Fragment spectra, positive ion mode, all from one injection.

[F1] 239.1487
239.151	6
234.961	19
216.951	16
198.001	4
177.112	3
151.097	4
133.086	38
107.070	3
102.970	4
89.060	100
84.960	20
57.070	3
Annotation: Likely pentaethylene glycol, OCCOCCOCCOCCOCCO (C10H22O6, [M+H]+). Likely class: Organooxygen compounds. It comes off at 6.1 min.
Ranked candidates for C10H22O6 [M+H]+: 87% pentaethylene glycol, OCCOCCOCCOCCOCCO; 13% other
Peak formulas, by exact mass: m/z 89.060 C4H9O2+ (*CCOCCO); m/z 133.086 C6H13O3+ (*CCOCCOCCO); m/z 151.097 C6H15O4+ (*OCCOCCOCCO); m/z 239.151 precursor

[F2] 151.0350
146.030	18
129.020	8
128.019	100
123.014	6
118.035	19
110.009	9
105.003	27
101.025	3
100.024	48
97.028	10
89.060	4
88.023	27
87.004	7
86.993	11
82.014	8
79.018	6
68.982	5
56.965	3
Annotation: Likely magnesium adduct ion: MgC5H7N2O2+. This scan alone may not settle the call. It comes off at 6.1 min.

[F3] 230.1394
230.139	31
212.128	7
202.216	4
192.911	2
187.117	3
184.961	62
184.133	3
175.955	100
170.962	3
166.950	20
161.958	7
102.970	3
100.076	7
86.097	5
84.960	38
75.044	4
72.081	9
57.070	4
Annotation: Ion formula probably C11H20NO4+. This scan alone may not settle the call. Some main peaks are unassigned, so the spectrum may be mixed. It comes off at 6.1 min.

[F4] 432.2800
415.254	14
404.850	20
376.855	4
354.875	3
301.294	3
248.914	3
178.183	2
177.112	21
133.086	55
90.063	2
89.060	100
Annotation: Likely Nonaethylene glycol, OCCOCCOCCOCCOCCOCCOCCOCCOCCO (C18H38O10, [M+NH4]+). Likely class: Organooxygen compounds. It comes off at 6.1 min.
Ranked candidates for C18H38O10 [M+NH4]+: 86% Nonaethylene glycol, OCCOCCOCCOCCOCCOCCOCCOCCOCCO; 14% other
Peak formulas, by exact mass: m/z 89.060 C4H9O2+ (*CCOCCO); m/z 133.086 C6H13O3+ (*CCOCCOCCO); m/z 177.112 C8H17O4+ (*CCOCCOCCOCCO); m/z 415.254 C18H39O10+

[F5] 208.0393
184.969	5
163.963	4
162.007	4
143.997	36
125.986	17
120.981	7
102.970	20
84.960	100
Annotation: Likely calcium adduct ion: CaC7H10N3O2+. It comes off at 6.1 min.

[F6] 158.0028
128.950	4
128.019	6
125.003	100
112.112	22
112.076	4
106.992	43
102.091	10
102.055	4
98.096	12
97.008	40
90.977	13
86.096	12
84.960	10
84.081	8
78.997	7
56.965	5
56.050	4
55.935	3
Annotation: No confident match or formula. It comes off at 6.2 min.

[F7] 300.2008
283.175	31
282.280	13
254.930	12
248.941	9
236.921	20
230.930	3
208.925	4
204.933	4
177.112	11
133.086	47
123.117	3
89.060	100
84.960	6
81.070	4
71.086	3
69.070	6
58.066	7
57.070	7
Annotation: Likely Hexaethylene glycol, OCCOCCOCCOCCOCCOCCO (C12H26O7, [M+NH4]+). It comes off at 6.2 min.
Ranked candidates for C12H26O7 [M+NH4]+: 79% Hexaethylene glycol, OCCOCCOCCOCCOCCOCCO; 21% other
Peak formulas, by exact mass: m/z 57.070 C4H9+; m/z 69.070 C5H9+; m/z 89.060 C4H9O2+ (*CCOCCO); m/z 133.086 C6H13O3+ (*CCOCCOCCO); m/z 283.175 C12H27O7+

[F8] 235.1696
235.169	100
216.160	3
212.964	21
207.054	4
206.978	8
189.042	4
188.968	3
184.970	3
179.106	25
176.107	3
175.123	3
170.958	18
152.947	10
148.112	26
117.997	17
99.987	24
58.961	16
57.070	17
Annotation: Likely formula C15H22O2 ([M+H]+, ion C15H23O2+). It comes off at 6.3 min.

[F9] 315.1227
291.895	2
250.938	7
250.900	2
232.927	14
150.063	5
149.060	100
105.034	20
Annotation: Ion formula probably C18H19O5+. Another ion of the same compound would help confirm this. It comes off at 6.3 min.
Peak formulas, by exact mass: m/z 105.034 C7H5O+; m/z 149.060 C9H9O2+

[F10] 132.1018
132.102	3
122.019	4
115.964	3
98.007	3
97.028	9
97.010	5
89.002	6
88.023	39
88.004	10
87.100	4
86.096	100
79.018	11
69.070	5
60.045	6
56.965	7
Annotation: Tentatively Leucine, CC(C)CC(N)C(=O)O or a related isomer (C6H13NO2, [M+H]+). Likely class: Carboxylic acids and derivatives. It comes off at 6.3 min.
Ranked candidates for C6H13NO2 [M+H]+: 50% Leucine, CC(C)CC(N)C(=O)O; 8% Isoleucine, CCC(C)C(N)C(=O)O; 3% Norleucine, CCCCC(N)C(=O)O; 39% other
Peak formulas, by exact mass: m/z 60.045 C2H6NO+; m/z 69.070 C5H9+; m/z 86.096 C5H12N+; m/z 132.102 precursor

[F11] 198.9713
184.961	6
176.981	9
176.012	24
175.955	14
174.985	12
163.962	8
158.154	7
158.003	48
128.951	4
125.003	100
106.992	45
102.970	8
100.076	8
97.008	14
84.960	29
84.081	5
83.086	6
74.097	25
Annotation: Reads as inorganic or metal-containing ion. This scan alone may not settle the call. It comes off at 6.3 min.

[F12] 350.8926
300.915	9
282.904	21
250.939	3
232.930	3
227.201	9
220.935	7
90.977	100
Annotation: Reads as inorganic or metal-containing ion. It comes off at 6.3 min.

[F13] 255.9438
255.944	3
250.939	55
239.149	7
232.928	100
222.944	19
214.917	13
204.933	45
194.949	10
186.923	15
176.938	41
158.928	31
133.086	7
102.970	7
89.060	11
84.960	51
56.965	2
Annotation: Reads as inorganic or metal-containing ion. It comes off at 6.3 min.

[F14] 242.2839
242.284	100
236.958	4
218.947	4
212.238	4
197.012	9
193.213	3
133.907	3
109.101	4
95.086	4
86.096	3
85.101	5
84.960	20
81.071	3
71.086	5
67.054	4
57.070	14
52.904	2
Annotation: Ion formula C16H36N+; adduct and structure open. It comes off at 6.3 min.

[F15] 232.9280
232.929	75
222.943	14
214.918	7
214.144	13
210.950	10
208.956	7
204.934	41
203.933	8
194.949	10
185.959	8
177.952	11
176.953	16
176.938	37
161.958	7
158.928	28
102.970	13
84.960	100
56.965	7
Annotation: Reads as inorganic or metal-containing ion. It comes off at 6.4 min.

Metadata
MS platform: Q Exactive
Study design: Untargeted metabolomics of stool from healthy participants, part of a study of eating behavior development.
Run type: blank
Method: C18 RP-UHPLC, Q Exactive, positive mode
Title: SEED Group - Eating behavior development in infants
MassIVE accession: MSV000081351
